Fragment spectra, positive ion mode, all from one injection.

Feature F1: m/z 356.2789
73.0282:199[C3H5O2+] 80.0543:39 87.0438:45[C4H7O2+] 89.0595:393 118.0774:189 133.0859:269 133.1014:70[C10H13+] 137.0599:37 159.0807:29 160.1250:97 161.0957:999[C11H13O+] 175.1116:30 176.1192:344 177.0907:491[C11H13O2+] 249.1845:950 250.1886:74 294.1242:861 295.0971:36 295.1294:87 310.1195:373 311.1235:71 325.1422:220
Best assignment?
Tentative composition C20H38NO4+. RT 8.3 min.

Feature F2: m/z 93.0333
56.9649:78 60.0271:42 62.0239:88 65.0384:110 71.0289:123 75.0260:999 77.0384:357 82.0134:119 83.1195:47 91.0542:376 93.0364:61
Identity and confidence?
Tentative composition C6H5O+. Another ion of the same compound would help confirm this. RT 8.3 min.

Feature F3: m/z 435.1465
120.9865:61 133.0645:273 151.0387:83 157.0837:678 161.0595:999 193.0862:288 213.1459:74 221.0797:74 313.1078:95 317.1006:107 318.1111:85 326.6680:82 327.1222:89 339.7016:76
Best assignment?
Tentative composition C22H25O9+. The selected precursor is its M+2 isotope peak. RT 8.4 min.

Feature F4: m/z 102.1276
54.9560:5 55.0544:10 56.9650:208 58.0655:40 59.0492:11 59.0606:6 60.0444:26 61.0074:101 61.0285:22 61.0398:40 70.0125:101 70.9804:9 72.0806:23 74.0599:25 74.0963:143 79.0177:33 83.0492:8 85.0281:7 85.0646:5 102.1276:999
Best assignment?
Ion formula C6H16N+; adduct and structure open. RT 8.4 min.

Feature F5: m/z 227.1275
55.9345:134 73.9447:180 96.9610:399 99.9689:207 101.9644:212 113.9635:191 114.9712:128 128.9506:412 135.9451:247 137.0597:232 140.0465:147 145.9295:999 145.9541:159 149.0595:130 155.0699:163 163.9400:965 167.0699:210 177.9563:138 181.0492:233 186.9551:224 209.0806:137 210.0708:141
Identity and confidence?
Reads as inorganic or metal-containing ion. RT 8.4 min.

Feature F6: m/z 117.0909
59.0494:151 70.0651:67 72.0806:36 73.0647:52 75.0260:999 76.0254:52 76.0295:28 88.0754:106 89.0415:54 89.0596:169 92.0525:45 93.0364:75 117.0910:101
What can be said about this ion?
Ion formula C6H13O2+; adduct and structure open. A better scan would help confirm this. Some main peaks are unassigned, so the spectrum may be mixed. RT 8.4 min.

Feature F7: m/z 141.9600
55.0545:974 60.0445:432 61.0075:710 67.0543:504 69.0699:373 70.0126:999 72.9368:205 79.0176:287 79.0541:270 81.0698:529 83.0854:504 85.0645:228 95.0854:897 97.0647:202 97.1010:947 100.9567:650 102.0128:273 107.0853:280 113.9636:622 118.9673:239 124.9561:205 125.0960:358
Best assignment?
Unassigned. RT 8.4 min.

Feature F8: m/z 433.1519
81.1159:52 98.9840:339 110.0290:60 142.1711:58 161.0592:68[C10H9O2+] 167.0703:149[C9H11O3+] 181.0491:999[C9H9O4+] 181.1788:73 183.0655:67[C9H11O4+] 190.8297:66 193.0860:275[C11H13O3+] 197.1481:61 221.0804:769[C12H13O4+] 249.0766:127[C13H13O5+] 299.1099:100[C14H19O7+] 403.1349:95[C21H23O8+]
What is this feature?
Tentative composition C22H25O9+. RT 8.4 min.

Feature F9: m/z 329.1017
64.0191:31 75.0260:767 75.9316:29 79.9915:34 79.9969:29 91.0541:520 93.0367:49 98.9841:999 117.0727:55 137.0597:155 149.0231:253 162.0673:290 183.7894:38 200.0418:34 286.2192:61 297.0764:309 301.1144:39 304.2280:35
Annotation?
Tentative composition C18H17O6+. A better scan would help confirm this. Some main peaks are unassigned, so the spectrum may be mixed. RT 8.4 min.

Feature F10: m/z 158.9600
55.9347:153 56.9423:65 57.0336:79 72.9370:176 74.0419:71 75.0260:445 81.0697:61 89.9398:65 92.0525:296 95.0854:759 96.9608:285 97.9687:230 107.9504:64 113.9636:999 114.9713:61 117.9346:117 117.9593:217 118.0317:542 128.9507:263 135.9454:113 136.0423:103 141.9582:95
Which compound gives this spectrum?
Reads as inorganic or metal-containing ion. RT 8.4 min.

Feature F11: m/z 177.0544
75.0258:74 96.9608:117 113.9634:22 114.9716:25 117.9346:37 118.0316:119 120.0806:31 122.9825:28 128.9504:118 129.8857:30 135.8281:34 135.8368:25 138.9632:85 143.8559:73 143.8676:52 149.0229:999[C8H5O3+] 150.0263:33 150.8122:108 160.2022:21 162.1906:27 164.2154:23 177.0541:23[precursor]
What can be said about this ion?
Likely Monoethyl phthalate, CCOC(=O)c1ccccc1C(=O)O or a close isomer (C10H10O4, [M+H-H2O]+). RT 8.4 min.
Candidates for C10H10O4 [M+H-H2O]+, with the chance of each: 0.18 Monoethyl phthalate, CCOC(=O)c1ccccc1C(=O)O; 0.82 not listed

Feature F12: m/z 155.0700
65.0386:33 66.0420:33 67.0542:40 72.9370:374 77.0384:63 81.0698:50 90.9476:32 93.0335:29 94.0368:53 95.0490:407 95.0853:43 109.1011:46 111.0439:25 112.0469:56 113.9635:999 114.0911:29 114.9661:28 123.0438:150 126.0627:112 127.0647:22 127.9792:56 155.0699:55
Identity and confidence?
Ion formula C8H11O3+; adduct and structure open. May be an in-source fragment. Some main peaks are unassigned, so the spectrum may be mixed. RT 8.4 min.

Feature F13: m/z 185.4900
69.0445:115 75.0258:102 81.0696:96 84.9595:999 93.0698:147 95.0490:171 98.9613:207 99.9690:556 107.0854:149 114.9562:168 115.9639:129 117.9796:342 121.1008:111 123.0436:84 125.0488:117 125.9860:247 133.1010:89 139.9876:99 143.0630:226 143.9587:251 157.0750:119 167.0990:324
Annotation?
No confident match or formula. RT 8.5 min.

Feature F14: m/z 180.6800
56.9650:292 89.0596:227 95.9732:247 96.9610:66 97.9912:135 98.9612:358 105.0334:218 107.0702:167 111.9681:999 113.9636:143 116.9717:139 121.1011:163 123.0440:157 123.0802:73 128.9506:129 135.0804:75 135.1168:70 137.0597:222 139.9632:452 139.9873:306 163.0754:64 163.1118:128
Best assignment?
No confident match or formula. RT 8.5 min.

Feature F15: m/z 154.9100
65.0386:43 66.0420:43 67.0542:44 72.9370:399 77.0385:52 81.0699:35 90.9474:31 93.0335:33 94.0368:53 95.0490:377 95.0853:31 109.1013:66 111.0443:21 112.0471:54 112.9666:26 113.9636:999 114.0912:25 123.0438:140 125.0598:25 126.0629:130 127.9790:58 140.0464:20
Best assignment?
No annotation. RT 8.5 min.

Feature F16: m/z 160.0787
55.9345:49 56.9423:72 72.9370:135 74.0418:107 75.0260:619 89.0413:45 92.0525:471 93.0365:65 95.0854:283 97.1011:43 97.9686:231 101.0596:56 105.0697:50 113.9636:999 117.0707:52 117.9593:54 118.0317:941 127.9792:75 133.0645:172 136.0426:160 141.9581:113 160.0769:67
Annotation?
Precursor loses C3H6 to 118.0317. By mass alone: 95.0854 C7H11+. RT 8.5 min.

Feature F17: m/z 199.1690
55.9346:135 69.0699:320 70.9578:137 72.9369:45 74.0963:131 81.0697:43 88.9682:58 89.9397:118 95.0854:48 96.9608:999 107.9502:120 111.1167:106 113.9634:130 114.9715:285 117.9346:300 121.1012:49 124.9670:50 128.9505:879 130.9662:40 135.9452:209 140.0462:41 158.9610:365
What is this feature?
Tentative composition C12H23O2+. Some main peaks are unassigned, so the spectrum may be mixed. RT 8.5 min.

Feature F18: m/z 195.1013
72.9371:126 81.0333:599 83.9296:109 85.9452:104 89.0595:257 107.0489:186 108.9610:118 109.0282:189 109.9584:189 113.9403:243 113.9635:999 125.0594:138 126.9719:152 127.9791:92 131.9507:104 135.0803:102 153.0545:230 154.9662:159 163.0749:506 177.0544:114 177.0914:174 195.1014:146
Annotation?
C11H15O3+; most likely C11H14O3 as [M+H]+. No structure assigned. RT 8.5 min.

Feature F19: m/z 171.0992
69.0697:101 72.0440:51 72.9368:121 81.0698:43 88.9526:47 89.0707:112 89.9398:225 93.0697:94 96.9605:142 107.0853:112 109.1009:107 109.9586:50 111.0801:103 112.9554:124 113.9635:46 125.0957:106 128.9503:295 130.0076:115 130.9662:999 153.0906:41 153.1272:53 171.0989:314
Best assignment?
Unassigned. RT 8.5 min.

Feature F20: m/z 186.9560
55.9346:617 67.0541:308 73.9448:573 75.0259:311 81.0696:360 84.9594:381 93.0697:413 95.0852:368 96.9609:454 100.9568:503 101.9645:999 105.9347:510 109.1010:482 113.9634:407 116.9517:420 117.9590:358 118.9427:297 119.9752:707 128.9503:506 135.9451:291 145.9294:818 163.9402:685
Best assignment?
Reads as inorganic or metal-containing ion. RT 8.5 min.

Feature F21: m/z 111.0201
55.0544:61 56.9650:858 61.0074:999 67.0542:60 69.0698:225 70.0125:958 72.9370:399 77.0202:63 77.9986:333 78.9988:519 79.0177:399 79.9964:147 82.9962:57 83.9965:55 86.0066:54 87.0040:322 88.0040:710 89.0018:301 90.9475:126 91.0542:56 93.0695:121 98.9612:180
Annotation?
No annotation. RT 8.5 min.

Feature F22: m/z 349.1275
65.0385:46[C5H5+] 77.0226:30 93.0334:161[C6H5O+] 111.0439:188[C6H7O2+] 125.0595:748[C7H9O2+] 126.0631:28 137.0596:194[C8H9O2+] 147.0439:27 149.0596:41[C9H9O2+] 151.0757:25 153.0544:999[C8H9O3+] 154.0586:32 167.0340:33 213.0904:23 215.0697:36 227.0709:26 241.0867:137[C15H13O3+] 253.0495:47[C15H9O4+] 271.0600:39 282.7422:25 287.0888:34 331.0803:32
Identity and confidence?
C18H21O7+; most likely C18H20O7 as [M+H]+. No structure assigned. RT 8.5 min.
Candidates for C18H20O7 [M+H]+, with the chance of each: 0.16 COc1cc(C(O)C(CO)Oc2ccc(C=O)cc2OC)ccc1O; 0.05 COc1cc(C2Oc3cc(CO)cc(OC)c3OC2CO)ccc1O; 0.79 not listed

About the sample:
Organisms in the study include: Bacteria, Fungi
Acquired on: Q Exactive Plus
Material: wood shavings extract
Extract: 50% methanol soak
Method: reverse phase LC-MS/MS, Q Exactive Plus
Dataset: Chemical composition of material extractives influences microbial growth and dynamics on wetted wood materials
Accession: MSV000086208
